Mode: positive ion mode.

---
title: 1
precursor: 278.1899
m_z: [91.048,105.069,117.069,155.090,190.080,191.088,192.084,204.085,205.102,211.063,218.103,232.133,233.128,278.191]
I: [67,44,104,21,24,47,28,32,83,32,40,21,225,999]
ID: Ion formula C20H24N+; adduct and structure open. A better scan would help confirm this. It comes off at 4.2 min.

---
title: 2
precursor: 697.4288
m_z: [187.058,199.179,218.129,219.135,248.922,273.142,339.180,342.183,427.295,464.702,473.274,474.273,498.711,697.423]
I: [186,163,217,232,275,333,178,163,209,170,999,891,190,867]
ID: Likely formula C37H56N6O7 ([M+H]+, ion C37H57N6O7+). Class: Polypeptides. A better scan would help confirm this. It comes off at 4.3 min.

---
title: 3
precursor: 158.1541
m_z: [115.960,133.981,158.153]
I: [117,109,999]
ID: Ion formula probably C9H20NO+. A better scan would help confirm this. It comes off at 4.4 min.

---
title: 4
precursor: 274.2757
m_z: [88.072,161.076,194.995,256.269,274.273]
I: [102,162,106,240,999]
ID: Ion formula probably C16H36NO2+. It comes off at 4.7 min.

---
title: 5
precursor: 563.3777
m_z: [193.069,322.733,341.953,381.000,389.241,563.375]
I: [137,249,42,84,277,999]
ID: Ion formula probably C27H56NaO10+. Another ion of the same compound would help confirm this. It comes off at 4.7 min.

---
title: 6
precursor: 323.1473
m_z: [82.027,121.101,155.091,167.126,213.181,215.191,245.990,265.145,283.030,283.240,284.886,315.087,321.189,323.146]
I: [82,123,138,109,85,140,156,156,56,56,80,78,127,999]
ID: Ion formula probably C15H24NaO6+. A better scan would help confirm this. It comes off at 5.0 min.

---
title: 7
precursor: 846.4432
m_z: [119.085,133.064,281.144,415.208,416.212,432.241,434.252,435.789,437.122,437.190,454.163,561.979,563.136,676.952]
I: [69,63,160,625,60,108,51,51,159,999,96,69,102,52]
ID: Ion formula probably C48H64NO12+. Another ion of the same compound would help confirm this. It comes off at 5.2 min.

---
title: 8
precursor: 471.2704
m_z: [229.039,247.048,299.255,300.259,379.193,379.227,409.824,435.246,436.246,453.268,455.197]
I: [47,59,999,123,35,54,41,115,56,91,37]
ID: Main product ions: 435.246 C21H40O7P+, 299.255 C18H35O3+. Likely the lipid LPG 15:0 (C21H43O9P, [M+H]+). It comes off at 5.6 min.

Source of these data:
Source: Staphylococcus aureus
Acquired on: maXis
Sample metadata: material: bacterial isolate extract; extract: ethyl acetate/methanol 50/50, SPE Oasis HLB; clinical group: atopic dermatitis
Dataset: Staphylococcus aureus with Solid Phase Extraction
